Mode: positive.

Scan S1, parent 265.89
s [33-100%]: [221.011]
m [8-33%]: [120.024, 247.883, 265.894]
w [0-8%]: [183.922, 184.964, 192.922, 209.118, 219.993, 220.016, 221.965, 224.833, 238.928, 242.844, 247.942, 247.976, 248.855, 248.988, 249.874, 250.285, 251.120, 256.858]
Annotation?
Reads as inorganic or metal-containing ion. Estimated probability 0.80. Retention time: 798 s.

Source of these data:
Source given for the study: environmental samples
Mass spectrometer: LTQ Orbitrap Velos Pro
Preparation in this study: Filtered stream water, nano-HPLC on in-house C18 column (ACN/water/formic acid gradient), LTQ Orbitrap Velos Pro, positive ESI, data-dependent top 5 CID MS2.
Treatment: DBNPA biocide
Microcosm type: biotic
Health: hydraulic fracturing impacted
Setting: Laurel stream
Time: day 28
Material: stream water
Title: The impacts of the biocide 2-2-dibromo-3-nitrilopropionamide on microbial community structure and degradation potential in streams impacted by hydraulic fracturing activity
